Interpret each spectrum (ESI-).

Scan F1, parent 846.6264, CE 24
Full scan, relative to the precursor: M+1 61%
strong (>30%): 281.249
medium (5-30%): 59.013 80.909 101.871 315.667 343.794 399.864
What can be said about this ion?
Ion formula probably C46H89NO10P-. Class: Glycerophospholipids. Confidence 0.71. Elutes at 8.5 min.
Peaks: 281.249: C18H33O2-

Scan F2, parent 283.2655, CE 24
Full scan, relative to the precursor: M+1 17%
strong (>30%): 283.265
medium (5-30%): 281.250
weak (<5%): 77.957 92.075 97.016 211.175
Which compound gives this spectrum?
Composition C18H35O2-; not identified further. May be an in-source fragment. Elutes at 8.3 min.

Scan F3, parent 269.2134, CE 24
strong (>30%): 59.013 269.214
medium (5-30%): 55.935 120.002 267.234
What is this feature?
Ion formula probably C16H29O3-. The spectrum may be mixed. Elutes at 8.4 min.

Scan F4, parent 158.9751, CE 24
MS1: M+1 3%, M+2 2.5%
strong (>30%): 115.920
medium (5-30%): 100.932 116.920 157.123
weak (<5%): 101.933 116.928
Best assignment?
Reads as inorganic or metal-containing ion. Confidence 0.80. Elutes at 8.5 min.

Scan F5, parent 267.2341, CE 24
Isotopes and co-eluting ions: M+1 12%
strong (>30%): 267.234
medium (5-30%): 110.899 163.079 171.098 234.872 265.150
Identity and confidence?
Ion formula probably C17H31O2-. Elutes at 8.6 min.

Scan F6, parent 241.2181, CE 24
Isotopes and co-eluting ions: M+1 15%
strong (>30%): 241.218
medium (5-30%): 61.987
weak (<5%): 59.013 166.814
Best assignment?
Ion formula probably C15H29O2-. This scan alone may not settle the call. Elutes at 8.3 min.

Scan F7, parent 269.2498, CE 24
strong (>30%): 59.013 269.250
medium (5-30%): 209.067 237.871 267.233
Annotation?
Ion C17H33O2-, likely [M-H]- of C17H34O2; structure open. The spectrum may be mixed. Elutes at 8.4 min.

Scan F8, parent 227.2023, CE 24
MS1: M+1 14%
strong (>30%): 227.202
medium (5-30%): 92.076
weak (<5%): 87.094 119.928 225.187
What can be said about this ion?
Composition C14H27O2-; not identified further. This scan alone may not settle the call. Elutes at 8.3 min.

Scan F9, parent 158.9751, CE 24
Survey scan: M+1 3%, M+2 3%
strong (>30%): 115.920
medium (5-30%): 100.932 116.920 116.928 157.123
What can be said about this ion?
Reads as inorganic or metal-containing ion. Confidence 0.80. Elutes at 8.3 min.

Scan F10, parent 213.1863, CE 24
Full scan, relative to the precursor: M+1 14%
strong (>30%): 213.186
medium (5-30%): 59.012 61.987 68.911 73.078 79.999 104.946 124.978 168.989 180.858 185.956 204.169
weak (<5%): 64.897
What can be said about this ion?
Ion formula probably C13H25O2-. This scan alone may not settle the call. Elutes at 8.5 min.

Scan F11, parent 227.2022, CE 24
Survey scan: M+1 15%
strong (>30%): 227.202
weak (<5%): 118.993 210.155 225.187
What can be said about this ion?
Composition C14H27O2-; not identified further. This scan alone may not settle the call. Elutes at 8.4 min.

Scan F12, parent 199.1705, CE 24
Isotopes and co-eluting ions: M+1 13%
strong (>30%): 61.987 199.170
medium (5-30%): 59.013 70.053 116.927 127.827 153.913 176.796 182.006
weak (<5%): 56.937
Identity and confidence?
Composition C12H23O2-; not identified further. This scan alone may not settle the call. Elutes at 8.6 min.

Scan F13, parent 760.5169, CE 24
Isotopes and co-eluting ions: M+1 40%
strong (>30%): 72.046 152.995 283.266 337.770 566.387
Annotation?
Ion formula probably C40H75NO10P-. Class: Glycerophospholipids. Confidence 0.88. Elutes at 8.6 min.
Peaks: 72.046: C3H6NO- | 152.995: C3H6O5P- | 283.266: C18H35O2-

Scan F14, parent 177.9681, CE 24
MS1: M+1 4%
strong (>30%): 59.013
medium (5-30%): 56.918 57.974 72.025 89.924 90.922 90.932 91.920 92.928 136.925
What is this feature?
Reads as inorganic or metal-containing ion. Confidence 0.80. Elutes at 8.6 min.

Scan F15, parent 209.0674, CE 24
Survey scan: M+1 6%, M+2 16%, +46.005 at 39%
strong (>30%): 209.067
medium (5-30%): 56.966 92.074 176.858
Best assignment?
Reads as inorganic or metal-containing ion. This scan alone may not settle the call. Confidence 0.78. Elutes at 8.6 min.

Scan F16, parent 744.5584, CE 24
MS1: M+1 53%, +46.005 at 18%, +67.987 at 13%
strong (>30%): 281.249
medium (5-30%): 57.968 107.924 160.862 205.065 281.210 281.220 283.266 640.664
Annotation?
Likely the lipid PE 36:1 (C41H80NO8P, [M-H]-). Confidence 0.89. Elutes at 8.5 min.
Peaks: 281.249: C18H33O2-

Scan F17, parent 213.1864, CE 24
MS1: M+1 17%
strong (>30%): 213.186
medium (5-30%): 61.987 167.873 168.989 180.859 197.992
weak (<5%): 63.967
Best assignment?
Ion formula probably C13H25O2-. This scan alone may not settle the call. Elutes at 8.3 min.

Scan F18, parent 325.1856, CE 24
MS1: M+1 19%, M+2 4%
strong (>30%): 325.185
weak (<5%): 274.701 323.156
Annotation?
Ion formula probably C18H29O3S-. This scan alone may not settle the call. Elutes at 8.5 min.

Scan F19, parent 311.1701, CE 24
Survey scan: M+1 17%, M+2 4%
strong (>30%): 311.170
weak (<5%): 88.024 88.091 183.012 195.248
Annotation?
Tentatively C11-LAS, CCCCCCC(CCCC)c1ccc(S(=O)(=O)O)cc1 or a related isomer (C17H28O3S, [M-H]-). Elutes at 8.6 min.

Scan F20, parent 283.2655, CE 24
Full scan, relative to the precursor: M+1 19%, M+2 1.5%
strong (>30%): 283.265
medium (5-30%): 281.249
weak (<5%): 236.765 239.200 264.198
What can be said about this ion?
Composition C18H35O2-; not identified further. May be an in-source fragment. Elutes at 8.5 min.

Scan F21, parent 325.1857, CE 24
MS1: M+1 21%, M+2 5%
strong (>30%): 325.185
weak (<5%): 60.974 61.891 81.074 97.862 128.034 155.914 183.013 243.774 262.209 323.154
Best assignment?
Ion formula probably C18H29O3S-. This scan alone may not settle the call. Elutes at 8.3 min.

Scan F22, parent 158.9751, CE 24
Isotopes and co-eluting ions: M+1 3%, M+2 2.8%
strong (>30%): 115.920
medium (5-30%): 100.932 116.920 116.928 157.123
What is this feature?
Reads as inorganic or metal-containing ion. Confidence 0.80. Elutes at 8.6 min.

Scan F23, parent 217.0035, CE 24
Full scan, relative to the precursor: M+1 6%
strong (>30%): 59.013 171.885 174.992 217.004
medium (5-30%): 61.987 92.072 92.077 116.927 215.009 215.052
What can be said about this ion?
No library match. No confident formula. Mass differences fit C2H2O to 174.992. Elutes at 8.2 min.

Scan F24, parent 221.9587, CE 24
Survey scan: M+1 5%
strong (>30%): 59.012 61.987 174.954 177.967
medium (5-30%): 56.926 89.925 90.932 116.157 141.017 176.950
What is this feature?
Reads as inorganic or metal-containing ion. Confidence 0.80. Elutes at 8.4 min.

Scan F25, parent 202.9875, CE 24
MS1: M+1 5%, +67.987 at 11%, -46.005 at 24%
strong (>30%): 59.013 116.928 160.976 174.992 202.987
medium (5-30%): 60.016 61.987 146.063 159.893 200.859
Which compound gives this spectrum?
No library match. No confident formula. Mass differences fit CO to 174.992, C2H2O to 160.976. Elutes at 8.3 min.

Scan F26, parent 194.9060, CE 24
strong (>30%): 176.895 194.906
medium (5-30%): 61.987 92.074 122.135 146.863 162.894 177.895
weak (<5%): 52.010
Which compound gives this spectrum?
Reads as inorganic or metal-containing ion. Confidence 0.80. Elutes at 8.5 min.

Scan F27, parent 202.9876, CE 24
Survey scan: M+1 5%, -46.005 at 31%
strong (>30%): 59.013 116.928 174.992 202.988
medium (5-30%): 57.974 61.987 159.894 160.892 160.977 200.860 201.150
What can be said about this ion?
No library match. No confident formula. Mass differences fit CO to 174.992, C2H2O to 160.977. Elutes at 8.5 min.

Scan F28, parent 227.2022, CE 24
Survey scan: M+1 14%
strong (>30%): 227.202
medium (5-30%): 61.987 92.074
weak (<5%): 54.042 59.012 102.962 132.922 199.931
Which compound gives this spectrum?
Ion formula probably C14H27O2-. This scan alone may not settle the call. Elutes at 8.6 min.

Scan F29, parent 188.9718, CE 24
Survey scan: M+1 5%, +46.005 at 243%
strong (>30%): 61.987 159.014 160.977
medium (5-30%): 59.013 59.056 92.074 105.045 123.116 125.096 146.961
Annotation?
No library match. No confident formula. Mass differences fit CO to 160.977, C2H2O to 146.961. Elutes at 8.6 min.

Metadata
Organism: Homo sapiens
MS platform: Thermo Q Exactive Orbitrap
Study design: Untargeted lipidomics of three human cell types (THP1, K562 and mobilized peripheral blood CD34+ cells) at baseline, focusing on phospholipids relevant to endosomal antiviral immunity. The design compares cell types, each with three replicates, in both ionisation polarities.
Material: cultured cells
Strain: THP1
Genotype: IFITM3 overexpression
Sample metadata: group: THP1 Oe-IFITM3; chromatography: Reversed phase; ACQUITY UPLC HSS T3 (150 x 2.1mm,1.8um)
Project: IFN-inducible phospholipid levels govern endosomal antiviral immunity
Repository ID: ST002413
